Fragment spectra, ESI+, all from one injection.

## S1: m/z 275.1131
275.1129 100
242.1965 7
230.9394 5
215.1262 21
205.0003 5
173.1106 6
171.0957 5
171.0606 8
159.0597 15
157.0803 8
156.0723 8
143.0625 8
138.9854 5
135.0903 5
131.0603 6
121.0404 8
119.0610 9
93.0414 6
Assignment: No annotation. tR 0.7 min.

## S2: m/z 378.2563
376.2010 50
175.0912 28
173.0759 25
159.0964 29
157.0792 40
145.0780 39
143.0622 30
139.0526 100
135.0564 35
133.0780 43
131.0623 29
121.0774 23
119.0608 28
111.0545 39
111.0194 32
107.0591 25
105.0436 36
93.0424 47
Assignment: Small ions: 119.0608 C7H7N2+, 111.0194 C4H3N2O2+. tR 0.9 min.

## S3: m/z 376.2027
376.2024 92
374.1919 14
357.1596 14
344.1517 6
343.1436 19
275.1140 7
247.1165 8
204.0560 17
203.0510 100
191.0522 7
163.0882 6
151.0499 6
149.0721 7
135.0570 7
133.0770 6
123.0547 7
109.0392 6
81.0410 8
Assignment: Small ions: 109.0392 C5H5N2O+. tR 1.2 min.

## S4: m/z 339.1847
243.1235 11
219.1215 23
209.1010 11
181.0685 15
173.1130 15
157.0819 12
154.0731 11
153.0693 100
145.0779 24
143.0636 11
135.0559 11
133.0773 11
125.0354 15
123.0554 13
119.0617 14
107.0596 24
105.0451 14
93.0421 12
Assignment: Small ions: 123.0554 C6H7N2O+, 105.0451 C6H5N2+. tR 1.4 min.

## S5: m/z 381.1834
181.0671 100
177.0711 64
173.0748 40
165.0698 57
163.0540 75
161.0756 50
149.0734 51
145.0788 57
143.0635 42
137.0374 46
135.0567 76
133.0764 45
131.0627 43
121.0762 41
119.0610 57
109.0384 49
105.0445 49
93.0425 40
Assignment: Small ions: 105.0445 C6H5N2+. tR 1.5 min.

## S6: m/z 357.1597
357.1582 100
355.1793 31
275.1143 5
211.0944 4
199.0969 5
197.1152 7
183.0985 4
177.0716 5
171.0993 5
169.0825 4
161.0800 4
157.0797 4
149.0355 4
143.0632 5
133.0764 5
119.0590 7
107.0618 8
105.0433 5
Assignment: Not annotated. tR 2.0 min.

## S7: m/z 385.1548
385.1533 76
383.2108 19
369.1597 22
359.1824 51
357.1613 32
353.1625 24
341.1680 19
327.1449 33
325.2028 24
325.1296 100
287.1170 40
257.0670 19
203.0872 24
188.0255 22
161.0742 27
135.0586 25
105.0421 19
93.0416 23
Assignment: Unassigned. tR 2.6 min.

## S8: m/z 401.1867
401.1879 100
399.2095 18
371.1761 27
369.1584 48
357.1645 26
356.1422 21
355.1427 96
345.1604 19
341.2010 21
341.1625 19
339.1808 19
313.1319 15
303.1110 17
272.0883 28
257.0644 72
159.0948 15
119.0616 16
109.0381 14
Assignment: Best ion formula, uncertain: C25H25N2O3+. tR 2.8 min.

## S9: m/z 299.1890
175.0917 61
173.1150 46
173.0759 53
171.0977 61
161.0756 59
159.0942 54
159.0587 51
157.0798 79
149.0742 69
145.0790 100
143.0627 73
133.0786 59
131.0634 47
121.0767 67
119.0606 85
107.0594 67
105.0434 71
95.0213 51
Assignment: No annotation. tR 2.8 min.

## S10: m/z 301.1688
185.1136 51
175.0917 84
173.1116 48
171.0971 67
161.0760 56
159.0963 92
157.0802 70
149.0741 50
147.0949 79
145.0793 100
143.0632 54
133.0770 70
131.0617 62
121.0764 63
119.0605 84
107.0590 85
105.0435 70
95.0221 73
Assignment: Small ions: 119.0605 C7H7N2+. tR 3.1 min.

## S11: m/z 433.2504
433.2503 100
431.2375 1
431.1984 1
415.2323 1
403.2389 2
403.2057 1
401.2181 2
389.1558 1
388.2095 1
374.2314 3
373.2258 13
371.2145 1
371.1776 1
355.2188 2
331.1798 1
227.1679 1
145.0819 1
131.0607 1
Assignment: Neutral losses: CH2O to 403.2389. tR 3.6 min.

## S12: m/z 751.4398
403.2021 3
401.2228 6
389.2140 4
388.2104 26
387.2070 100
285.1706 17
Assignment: No confident match or formula. tR 4.1 min.

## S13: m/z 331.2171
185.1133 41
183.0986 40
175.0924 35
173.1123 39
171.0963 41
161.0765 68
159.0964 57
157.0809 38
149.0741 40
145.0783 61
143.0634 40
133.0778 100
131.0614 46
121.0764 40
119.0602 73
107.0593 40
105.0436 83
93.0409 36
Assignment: Small ions: 119.0602 C7H7N2+. tR 4.5 min.

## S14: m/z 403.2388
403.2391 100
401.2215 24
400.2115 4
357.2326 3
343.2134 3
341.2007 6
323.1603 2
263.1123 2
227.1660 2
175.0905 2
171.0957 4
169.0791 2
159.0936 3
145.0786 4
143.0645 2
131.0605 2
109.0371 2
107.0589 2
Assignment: Neutral losses: CH2O2 to 357.2326. tR 5.0 min.

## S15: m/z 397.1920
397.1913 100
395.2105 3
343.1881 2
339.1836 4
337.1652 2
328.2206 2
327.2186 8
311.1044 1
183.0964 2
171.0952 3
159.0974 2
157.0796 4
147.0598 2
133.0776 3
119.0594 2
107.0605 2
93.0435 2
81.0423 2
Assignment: Small ions: 107.0605 C6H7N2+. tR 5.3 min.

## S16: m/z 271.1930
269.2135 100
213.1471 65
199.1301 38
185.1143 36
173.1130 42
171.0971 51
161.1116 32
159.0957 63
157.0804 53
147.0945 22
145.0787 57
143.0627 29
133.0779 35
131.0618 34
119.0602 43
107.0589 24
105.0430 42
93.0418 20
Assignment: Small ions: 119.0602 C7H7N2+. tR 5.3 min.

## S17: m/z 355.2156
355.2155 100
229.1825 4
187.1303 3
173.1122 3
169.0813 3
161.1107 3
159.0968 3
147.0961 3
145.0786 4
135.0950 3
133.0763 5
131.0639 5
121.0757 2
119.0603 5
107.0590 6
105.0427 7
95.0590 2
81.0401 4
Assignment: Small ions: 119.0603 C7H7N2+. tR 5.7 min.

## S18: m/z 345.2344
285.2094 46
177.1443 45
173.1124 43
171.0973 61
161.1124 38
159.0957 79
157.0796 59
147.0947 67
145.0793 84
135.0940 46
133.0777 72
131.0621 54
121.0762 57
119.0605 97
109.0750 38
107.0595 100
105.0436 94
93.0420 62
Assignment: Small ions: 119.0605 C7H7N2+. tR 5.7 min.

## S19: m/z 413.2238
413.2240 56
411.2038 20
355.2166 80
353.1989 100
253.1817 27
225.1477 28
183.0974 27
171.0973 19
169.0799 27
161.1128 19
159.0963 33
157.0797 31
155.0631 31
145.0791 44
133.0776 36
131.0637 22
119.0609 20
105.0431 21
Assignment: Small ions: 119.0609 C7H7N2+. tR 5.8 min.

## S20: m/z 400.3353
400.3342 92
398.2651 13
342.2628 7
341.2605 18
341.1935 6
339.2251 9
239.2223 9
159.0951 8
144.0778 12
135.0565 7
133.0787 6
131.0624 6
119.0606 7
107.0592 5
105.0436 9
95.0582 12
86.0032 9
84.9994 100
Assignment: Neutral losses: C3H9N to 341.2605. Small ions: 119.0606 C7H7N2+. tR 5.9 min.

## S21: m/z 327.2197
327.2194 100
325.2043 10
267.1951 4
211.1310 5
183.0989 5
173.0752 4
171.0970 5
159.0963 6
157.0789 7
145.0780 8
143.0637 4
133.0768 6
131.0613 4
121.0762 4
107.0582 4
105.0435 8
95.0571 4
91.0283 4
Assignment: Unassigned. tR 6.2 min.

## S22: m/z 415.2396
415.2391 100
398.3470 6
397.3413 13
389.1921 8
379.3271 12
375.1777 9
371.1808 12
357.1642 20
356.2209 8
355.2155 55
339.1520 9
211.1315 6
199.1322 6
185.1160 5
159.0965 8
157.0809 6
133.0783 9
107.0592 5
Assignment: Not annotated. tR 6.2 min.

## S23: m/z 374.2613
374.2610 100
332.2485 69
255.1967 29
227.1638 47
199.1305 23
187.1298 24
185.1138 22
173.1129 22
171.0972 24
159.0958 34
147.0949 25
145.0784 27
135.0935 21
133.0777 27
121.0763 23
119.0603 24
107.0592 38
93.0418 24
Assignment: Small ions: 119.0603 C7H7N2+. tR 6.2 min.

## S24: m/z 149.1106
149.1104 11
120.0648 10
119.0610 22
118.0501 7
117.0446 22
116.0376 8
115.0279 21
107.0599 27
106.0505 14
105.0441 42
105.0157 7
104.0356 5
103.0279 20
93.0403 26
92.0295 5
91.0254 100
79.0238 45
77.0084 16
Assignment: No annotation. tR 6.9 min.

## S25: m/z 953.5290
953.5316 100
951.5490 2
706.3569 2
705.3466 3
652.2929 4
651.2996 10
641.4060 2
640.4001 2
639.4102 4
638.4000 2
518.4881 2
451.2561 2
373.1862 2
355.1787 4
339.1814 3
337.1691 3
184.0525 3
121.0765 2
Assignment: Not annotated. tR 7.7 min.

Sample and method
Species: Sarcophyton glaucum
Mass spectrometer: maXis
Setting: marine, 5-30 m depth
Method: C18 reverse phase, ESI positive, maXis
Extract: dichloromethane-methanol (1:1)
Material: soft coral, dried
Dataset: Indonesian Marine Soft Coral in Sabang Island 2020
